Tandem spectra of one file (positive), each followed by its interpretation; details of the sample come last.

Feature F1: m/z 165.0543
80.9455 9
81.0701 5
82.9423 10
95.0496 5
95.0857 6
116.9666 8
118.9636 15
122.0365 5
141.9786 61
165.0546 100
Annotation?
Best ion formula, uncertain: C9H9O3+. This scan alone may not settle the call. Eluted at 7.7 min.

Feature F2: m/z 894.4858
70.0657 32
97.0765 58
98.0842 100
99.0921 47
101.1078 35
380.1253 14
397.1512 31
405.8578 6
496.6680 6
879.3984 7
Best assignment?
Best ion formula, uncertain: C47H68N5O12+. (p = 0.61). Eluted at 7.7 min.
Peaks:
- 70.0657 = C4H8N+
- 97.0765 = C5H9N2+
- 99.0921 = C5H11N2+
- 101.1078 = C5H13N2+
- 397.1512 = C20H21N4O5+

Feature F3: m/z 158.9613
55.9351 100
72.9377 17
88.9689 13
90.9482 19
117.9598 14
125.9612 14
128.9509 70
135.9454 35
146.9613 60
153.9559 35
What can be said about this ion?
Likely inorganic or metal-containing ion. (p = 0.80). Eluted at 7.7 min.

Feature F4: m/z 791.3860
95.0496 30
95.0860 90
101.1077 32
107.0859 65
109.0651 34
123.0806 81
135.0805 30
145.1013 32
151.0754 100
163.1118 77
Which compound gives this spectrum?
[M+H]+ of C42H54N4O11; a weak lead is COC1C=COC2(C)Oc3c(C)c(O)c4c(O)c(c5c(c4c3C2=O)=NC2(CCNCC2)N=5)NC(=O)C(C)=CC=CC(C)C(O)C(C)C(O)C(C)C(OC(C)=O)C1C or something close to it. (p = 0.52). Eluted at 7.7 min.
Peaks:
- 95.0496 = C6H7O+
- 95.0860 = C7H11+
- 101.1077 = C5H13N2+
- 107.0859 = C8H11+
- 109.0651 = C7H9O+
- 123.0806 = C8H11O+
- 135.0805 = C9H11O+
- 145.1013 = C11H13+
- 151.0754 = C9H11O2+
- 163.1118 = C11H15O+

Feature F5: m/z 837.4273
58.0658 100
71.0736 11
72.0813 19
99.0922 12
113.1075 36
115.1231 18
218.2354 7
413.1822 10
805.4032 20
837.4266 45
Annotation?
[M+H]+ of C44H60N4O12; a weak lead is COC1C=COC2(C)Oc3c(C)c(O)c4c(O)c(c(C=NN5CCCN(C)CC5)c(O)c4c3C2=O)NC(=O)C(C)=CC=CC(C)C(O)C(C)C(O)C(C)C(OC(C)=O)C1C or something close to it. (p = 0.52). Eluted at 7.7 min.
Peaks:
- 58.0658 = C3H8N+
- 72.0813 = C4H10N+
- 99.0922 = C5H11N2+
- 113.1075 = C6H13N2+
- 115.1231 = C6H15N2+
- 805.4032 = C43H57N4O11+ loss of CH4O
- 837.4266 = C44H61N4O12+ precursor
Possible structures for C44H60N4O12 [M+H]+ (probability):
- Rifametane, CCN(CC)C(C)=NN=Cc1c2c(O)c3c(O)c(C)c4c(c3c1O)C(=O)C(C)(OC=CC(OC)C(C)C(OC(C)=O)C(C)C(O)C(C)C(O)C(C)C=CC=C(C)C(=O)N2)O4 (0.24)
- CCN1CCN(N=Cc2c3c(O)c4c(O)c(C)c5c(c4c2O)C(=O)C(C)(OC=CC(OC)C(C)C(OC(C)=O)C(C)C(O)C(C)C(O)C(C)C=CC=C(C)C(=O)N3)O5)CC1 (0.23)
- COC1C=COC2(C)Oc3c(C)c(O)c4c(O)c(c(C=NN5CCCN(C)CC5)c(O)c4c3C2=O)NC(=O)C(C)=CC=CC(C)C(O)C(C)C(O)C(C)C(OC(C)=O)C1C (0.07)
- none of these (0.46)

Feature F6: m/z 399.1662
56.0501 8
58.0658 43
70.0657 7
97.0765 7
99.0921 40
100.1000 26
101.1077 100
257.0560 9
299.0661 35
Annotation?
Small ions: 101.1077 C5H13N2+, 99.0921 C5H11N2+, 97.0765 C5H9N2+, 70.0657 C4H8N+. Eluted at 7.7 min.

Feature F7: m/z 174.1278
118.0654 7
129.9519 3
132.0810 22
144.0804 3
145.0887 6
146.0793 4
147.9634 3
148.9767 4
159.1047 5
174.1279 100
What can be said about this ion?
Ion C12H16N+, likely [M+H]+ of C12H15N; structure open. This scan alone may not settle the call. (p = 0.87). Eluted at 7.8 min.
Peaks:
- 118.0654 = C8H8N+ loss of C4H8
- 132.0810 = C9H10N+ loss of C3H6
- 144.0804 = C10H10N+ loss of C2H6
- 145.0887 = C10H11N+•
- 159.1047 = C11H13N+•
- 174.1279 = C12H16N+ precursor
Possible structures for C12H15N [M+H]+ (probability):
- 2,2,4-Trimethyl-1,2-dihydroquinoline, CC1=CC(C)(C)Nc2ccccc21 (0.31)
- none of these (0.69)

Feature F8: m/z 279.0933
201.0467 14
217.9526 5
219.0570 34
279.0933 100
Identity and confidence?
Composition C18H16OP+; not identified further. This scan alone may not settle the call. Eluted at 7.8 min.

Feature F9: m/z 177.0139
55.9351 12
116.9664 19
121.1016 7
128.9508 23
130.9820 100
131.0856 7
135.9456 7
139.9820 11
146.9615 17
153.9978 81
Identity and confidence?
Likely inorganic or metal-containing ion. (p = 0.80). Eluted at 7.8 min.

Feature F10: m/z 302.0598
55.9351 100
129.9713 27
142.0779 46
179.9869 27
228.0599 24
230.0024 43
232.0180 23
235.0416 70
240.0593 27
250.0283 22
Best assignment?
Likely iron adduct ion: FeC15H18O3+. (p = 0.80). Eluted at 7.9 min.

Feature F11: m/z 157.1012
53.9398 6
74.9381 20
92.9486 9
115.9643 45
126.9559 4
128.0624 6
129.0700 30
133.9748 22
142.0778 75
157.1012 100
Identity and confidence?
Best ion formula, uncertain: C12H13+. (p = 0.57). Eluted at 7.9 min.
Peaks:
- 129.0700 = C10H9+ loss of C2H4
- 142.0778 = C11H10+•
- 157.1012 = C12H13+ precursor

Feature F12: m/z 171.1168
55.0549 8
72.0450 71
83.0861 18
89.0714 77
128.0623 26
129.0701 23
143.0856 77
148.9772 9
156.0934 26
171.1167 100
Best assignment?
Composition C13H15+; not identified further. This scan alone may not settle the call. (p = 0.96). Eluted at 7.9 min.
Peaks:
- 55.0549 = C4H7+ loss of C9H8
- 83.0861 = C6H11+ loss of C7H4
- 128.0623 = C10H8+•
- 129.0701 = C10H9+ loss of C3H6
- 143.0856 = C11H11+ loss of C2H4
- 156.0934 = C12H12+•
- 171.1167 = C13H15+ precursor

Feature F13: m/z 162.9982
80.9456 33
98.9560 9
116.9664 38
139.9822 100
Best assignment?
Likely inorganic or metal-containing ion. (p = 0.80). Eluted at 7.9 min.

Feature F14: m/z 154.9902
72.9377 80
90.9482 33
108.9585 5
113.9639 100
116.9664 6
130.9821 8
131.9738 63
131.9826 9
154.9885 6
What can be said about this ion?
Likely inorganic or metal-containing ion. (p = 0.80). Eluted at 8.0 min.

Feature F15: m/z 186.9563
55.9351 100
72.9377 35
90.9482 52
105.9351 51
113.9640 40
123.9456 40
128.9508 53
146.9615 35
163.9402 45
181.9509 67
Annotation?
Likely inorganic or metal-containing ion. (p = 0.80). Eluted at 8.0 min.

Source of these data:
MS platform: Q Exactive HF
Preparation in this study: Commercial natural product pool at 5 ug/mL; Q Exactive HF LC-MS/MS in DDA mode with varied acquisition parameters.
Method: DDA, Top 5
Dose: 5 ug/mL
Material: commercial natural products pool
Title: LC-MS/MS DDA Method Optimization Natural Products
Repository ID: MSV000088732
